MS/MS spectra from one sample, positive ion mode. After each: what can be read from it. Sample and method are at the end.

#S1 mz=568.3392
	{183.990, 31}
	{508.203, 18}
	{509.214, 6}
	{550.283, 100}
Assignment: Ion formula C30H51NO7P+; adduct and structure open. This scan alone may not settle the call. Some main peaks are unassigned, so the spectrum may be mixed. RT 393 s.

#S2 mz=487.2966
	{319.109, 18} [C17H20O4P+]
	{375.172, 100} [C21H28O4P+]
	{431.235, 14} [C25H36O4P+]
Assignment: Tentatively CC(C)(C)c1cc2c(c(C(C)(C)C)c1)OP(=O)(O)Oc1c(cc(C(C)(C)C)cc1C(C)(C)C)C2 (C29H43O4P, [M+H]+). Likely class: Organic phosphoric acids and derivatives. Confidence 0.54. RT 337 s.
Chance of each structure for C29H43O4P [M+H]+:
- CC(C)(C)c1cc2c(c(C(C)(C)C)c1)OP(=O)(O)Oc1c(cc(C(C)(C)C)cc1C(C)(C)C)C2, p=0.54
- CC(C)(C)c1ccc2c(C(C)(C)C)c1Cc1c(C(C)(C)C)ccc(c1C(C)(C)C)OP(=O)(O)O2, p=0.04
- COP1(=O)Oc2c(cc(C(C)(C)C)cc2C(C)(C)C)-c2cc(C(C)(C)C)cc(C(C)(C)C)c2O1, p=0.04
- CC(C)(C)c1cc2c(c(C(C)(C)C)c1)Cc1c(cc(C(C)(C)C)cc1C(C)(C)C)OP(=O)(O)O2, p=0.04
- none of these, p=0.34

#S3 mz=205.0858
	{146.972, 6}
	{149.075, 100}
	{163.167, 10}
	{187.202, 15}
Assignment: Tentative composition C12H13O3+. This scan alone may not settle the call. Some main peaks are unassigned, so the spectrum may be mixed. RT 390 s.

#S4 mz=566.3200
	{104.107, 4} [C5H14NO+]
	{146.982, 46} [C2H5NaO4P+]
	{361.274, 13} [C23H37O3+]
	{383.256, 23}
	{507.248, 100} [C25H41NaO7P+]
	{566.322, 24} [C28H50NNaO7P+ (precursor)]
Assignment: Probably LPC 20:4, C28H50NO7P, as [M+Na]+. Confidence 0.85. RT 395 s.

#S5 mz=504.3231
	{319.109, 7} [C17H20O4P+]
	{375.172, 100} [C21H28O4P+]
	{431.235, 69} [C25H36O4P+]
	{487.297, 19} [C29H44O4P+]
Assignment: Tentative composition C29H47NO4P+. Confidence 0.59. RT 374 s.
Chance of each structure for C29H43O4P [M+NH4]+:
- CC(C)(C)c1cc2c(c(C(C)(C)C)c1)OP(=O)(O)Oc1c(cc(C(C)(C)C)cc1C(C)(C)C)C2, p=0.47
- none of these, p=0.53

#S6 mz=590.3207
	{104.107, 39} [C5H14NO+]
	{121.065, 3}
	{133.086, 10}
	{146.982, 11} [C2H5NaO4P+]
	{165.091, 4}
	{247.206, 6} [C17H27O+]
	{291.232, 9} [C19H31O2+]
	{385.274, 3}
	{407.256, 5}
	{531.248, 100} [C27H41NaO7P+]
Assignment: A weak lead: LPC 22:6, C30H50NO7P, [M+Na]+. Confidence 0.64. RT 396 s.

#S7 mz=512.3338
	{104.107, 78} [C5H14NO+]
	{184.073, 100} [C5H15NO4P+]
	{258.110, 4} [C8H21NO6P+]
	{494.324, 13} [C24H49NO7P+]
	{512.335, 52} [C24H51NO8P+ (precursor)]
Assignment: A weak lead: LPC 16:0;O, C24H50NO8P, [M+H]+. Confidence 0.99. RT 403 s.

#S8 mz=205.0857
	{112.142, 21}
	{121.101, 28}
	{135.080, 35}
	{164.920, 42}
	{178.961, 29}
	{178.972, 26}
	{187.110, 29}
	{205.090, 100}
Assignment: Tentative composition C12H13O3+. This scan alone may not settle the call. RT 361 s.

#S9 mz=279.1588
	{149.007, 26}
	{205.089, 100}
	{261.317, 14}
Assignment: Ion formula C16H23O4+; adduct and structure open. This scan alone may not settle the call. Some main peaks are unassigned, so the spectrum may be mixed. RT 354 s.

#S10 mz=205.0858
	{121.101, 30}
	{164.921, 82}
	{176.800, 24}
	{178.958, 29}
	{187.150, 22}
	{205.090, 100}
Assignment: Reads as inorganic or metal-containing ion. This scan alone may not settle the call. Confidence 0.78. RT 339 s.

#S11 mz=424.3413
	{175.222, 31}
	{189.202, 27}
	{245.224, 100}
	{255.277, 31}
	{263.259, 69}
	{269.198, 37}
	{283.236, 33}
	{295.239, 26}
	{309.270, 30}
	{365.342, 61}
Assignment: Tentative composition C25H46NO4+. This scan alone may not settle the call. RT 400 s.

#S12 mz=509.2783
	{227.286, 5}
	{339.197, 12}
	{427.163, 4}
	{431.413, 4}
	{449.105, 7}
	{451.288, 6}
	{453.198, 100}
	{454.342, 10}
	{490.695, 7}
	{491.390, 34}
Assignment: Ion formula C29H43NaO4P+; adduct and structure open. This ion alone may not settle the call. RT 356 s.

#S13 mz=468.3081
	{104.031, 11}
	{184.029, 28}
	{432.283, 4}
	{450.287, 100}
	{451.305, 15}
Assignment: Tentative composition C22H47NO7P+. This scan alone may not settle the call. Some main peaks are unassigned, so the spectrum may be mixed. RT 389 s.

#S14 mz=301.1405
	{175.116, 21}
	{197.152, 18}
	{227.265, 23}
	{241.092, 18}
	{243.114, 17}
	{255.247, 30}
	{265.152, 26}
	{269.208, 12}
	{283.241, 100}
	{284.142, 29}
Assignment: Ion formula C16H22NaO4+; adduct and structure open. This ion alone may not settle the call. Some main peaks are unassigned, so the spectrum may be mixed. RT 349 s.

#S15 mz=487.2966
	{319.109, 19} [C17H20O4P+]
	{375.172, 100} [C21H28O4P+]
	{431.234, 15} [C25H36O4P+]
Assignment: Tentatively CC(C)(C)c1cc2c(c(C(C)(C)C)c1)OP(=O)(O)Oc1c(cc(C(C)(C)C)cc1C(C)(C)C)C2 (C29H43O4P, [M+H]+). Likely class: Organic phosphoric acids and derivatives. Confidence 0.54. RT 364 s.
Chance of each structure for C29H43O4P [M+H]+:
- CC(C)(C)c1cc2c(c(C(C)(C)C)c1)OP(=O)(O)Oc1c(cc(C(C)(C)C)cc1C(C)(C)C)C2, p=0.54
- CC(C)(C)c1ccc2c(C(C)(C)C)c1Cc1c(C(C)(C)C)ccc(c1C(C)(C)C)OP(=O)(O)O2, p=0.04
- COP1(=O)Oc2c(cc(C(C)(C)C)cc2C(C)(C)C)-c2cc(C(C)(C)C)cc(C(C)(C)C)c2O1, p=0.04
- CC(C)(C)c1cc2c(c(C(C)(C)C)c1)Cc1c(cc(C(C)(C)C)cc1C(C)(C)C)OP(=O)(O)O2, p=0.04
- none of these, p=0.34

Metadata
MS platform: LTQ Velos ETD
Sample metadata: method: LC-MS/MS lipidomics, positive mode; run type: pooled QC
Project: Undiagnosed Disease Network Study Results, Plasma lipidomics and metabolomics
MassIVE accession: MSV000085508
